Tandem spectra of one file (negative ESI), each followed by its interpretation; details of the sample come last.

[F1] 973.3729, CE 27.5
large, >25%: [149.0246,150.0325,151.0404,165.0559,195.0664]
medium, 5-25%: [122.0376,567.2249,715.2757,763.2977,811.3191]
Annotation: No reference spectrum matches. Formula: undetermined.

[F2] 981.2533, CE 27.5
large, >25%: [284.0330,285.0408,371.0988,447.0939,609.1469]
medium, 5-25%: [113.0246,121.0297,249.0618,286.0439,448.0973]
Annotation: Best ion formula, uncertain: C43H49O26-. Confidence 0.75.
Annotated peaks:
113.0246 C5H5O3-
121.0297 C7H5O2-
249.0618 C9H13O8-
284.0330 C15H8O6-•
285.0408 C15H9O6-
371.0988 C16H19O10-
447.0939 C21H19O11-
609.1469 C27H29O16-

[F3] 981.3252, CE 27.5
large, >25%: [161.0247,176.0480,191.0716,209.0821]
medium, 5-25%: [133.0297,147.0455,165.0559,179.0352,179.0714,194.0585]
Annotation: Best ion formula, uncertain: C45H57O24-. Confidence 0.60.
Annotated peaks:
133.0297 C8H5O2-
147.0455 C9H7O2-
161.0247 C9H5O3-
165.0559 C9H9O3-
176.0480 C10H8O3-•
179.0352 C9H7O4-
179.0714 C10H11O3-
191.0716 C11H11O3-
194.0585 C10H10O4-•
209.0821 C11H13O4-

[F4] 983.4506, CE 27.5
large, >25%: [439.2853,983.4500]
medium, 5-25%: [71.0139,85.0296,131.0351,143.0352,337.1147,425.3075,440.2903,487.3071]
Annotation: Best ion formula, uncertain: C48H71O21-. Confidence 0.78.
Annotated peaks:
71.0139 C3H3O2-
85.0296 C4H5O2-
131.0351 C5H7O4-
143.0352 C6H7O4-
337.1147 C13H21O10-
425.3075 C28H41O3-
439.2853 C28H39O4-
487.3071 C29H43O6-
983.4500 precursor

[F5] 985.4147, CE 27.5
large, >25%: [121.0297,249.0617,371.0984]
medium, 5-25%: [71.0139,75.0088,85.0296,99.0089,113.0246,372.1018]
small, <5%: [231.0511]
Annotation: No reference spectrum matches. Formula: undetermined. By mass alone: 113.0246 C5H5O3-, 99.0089 C4H3O3-, 85.0296 C4H5O2-, 75.0088 C2H3O3-, 71.0139 C3H3O2-.

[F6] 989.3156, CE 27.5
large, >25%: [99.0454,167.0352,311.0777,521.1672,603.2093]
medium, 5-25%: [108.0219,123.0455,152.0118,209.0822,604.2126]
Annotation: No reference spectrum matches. Formula: undetermined. By mass alone: 123.0455 C7H7O2-, 99.0454 C5H7O2-.

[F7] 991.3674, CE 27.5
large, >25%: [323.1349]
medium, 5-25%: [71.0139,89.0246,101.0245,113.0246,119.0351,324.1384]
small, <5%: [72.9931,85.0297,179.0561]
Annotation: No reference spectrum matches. Formula: undetermined. By mass alone: 119.0351 C4H7O4-, 113.0246 C5H5O3-, 101.0245 C4H5O3-, 89.0246 C3H5O3-, 71.0139 C3H3O2-.

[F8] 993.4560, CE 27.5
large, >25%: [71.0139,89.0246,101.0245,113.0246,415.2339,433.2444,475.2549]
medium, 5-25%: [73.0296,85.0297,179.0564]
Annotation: Best ion formula, uncertain: C46H73O23-. Class: Steroids and steroid derivatives. Confidence 0.89.
Annotated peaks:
71.0139 C3H3O2-
73.0296 C3H5O2-
85.0297 C4H5O2-
89.0246 C3H5O3-
101.0245 C4H5O3-
113.0246 C5H5O3-
179.0564 C6H11O6-
415.2339 C21H35O8-
433.2444 C21H37O9-
475.2549 C23H39O10-

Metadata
Species named by the depositors: Platycodon grandiflorus
Acquired on: Q Exactive
Study: Reference metabolome of Platycodon grandiflorus, several tissues, redundant spectra removed
